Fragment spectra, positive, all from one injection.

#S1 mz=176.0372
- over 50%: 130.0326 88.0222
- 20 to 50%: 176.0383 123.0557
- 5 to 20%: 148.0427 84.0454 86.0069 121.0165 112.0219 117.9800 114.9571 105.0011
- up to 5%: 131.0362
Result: Precursor loses CO to 148.0427, CH2O2 to 130.0326. RT 152 s. Collision energy 30.

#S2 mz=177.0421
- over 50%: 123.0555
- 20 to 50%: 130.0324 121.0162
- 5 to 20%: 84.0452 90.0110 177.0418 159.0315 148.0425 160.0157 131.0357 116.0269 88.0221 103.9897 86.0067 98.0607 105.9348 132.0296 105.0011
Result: Precursor loses H2O to 159.0315. By mass alone: 98.0607 C5H8NO+, 84.0452 C4H6NO+. RT 152 s. Collision energy 30.

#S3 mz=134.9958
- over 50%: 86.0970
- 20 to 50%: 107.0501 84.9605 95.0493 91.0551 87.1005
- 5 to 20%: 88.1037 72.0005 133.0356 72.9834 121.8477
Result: No annotation. RT 153 s. Collision energy 30.

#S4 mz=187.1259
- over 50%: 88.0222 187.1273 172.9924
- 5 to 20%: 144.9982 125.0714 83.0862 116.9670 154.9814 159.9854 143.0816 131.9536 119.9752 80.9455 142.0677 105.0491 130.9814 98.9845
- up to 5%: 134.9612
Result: Likely formula C9H18N2S ([M+H]+, ion C9H19N2S+). RT 153 s. Collision energy 30.
Structure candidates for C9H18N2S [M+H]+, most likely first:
- 35% 3-cyclohexyl-1,1-dimethylthiourea, CN(C)C(=S)NC1CCCCC1
- 65% none of these
Peak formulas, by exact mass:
- 83.0862 C6H11+
- 88.0222 C3H6NS+ loss of C6H13N
- 105.0491 C3H9N2S+ loss of C6H10
- 187.1273 precursor

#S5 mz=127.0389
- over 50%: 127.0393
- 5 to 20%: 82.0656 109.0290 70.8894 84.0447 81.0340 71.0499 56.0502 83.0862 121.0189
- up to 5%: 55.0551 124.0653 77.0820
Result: Tentative composition C6H7O3+. RT 153 s. Collision energy 30.

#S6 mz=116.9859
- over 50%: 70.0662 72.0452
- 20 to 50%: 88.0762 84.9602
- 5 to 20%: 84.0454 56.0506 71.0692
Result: Precursor loses CH4O to 84.9602. RT 154 s. Collision energy 30.

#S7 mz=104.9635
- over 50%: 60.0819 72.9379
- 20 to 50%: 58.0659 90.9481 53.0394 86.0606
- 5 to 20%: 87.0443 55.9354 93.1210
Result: Reads as iron adduct ion (FeCH5O2+). RT 154 s. Collision energy 30.

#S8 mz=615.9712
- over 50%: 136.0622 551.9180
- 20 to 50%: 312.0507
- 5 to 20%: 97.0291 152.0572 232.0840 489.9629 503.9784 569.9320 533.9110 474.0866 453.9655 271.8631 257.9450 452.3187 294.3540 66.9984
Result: By mass alone: 136.0622 C5H6N5+, 97.0291 C5H5O2+. RT 155 s. Collision energy 30.

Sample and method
Organism: Homo sapiens
MS platform: Agilent 6545 QTOF
Extract: 80% methanol
Genotype: control (empty vector)
Strain: MDA-MB-231
Material: breast cancer cells
Sample: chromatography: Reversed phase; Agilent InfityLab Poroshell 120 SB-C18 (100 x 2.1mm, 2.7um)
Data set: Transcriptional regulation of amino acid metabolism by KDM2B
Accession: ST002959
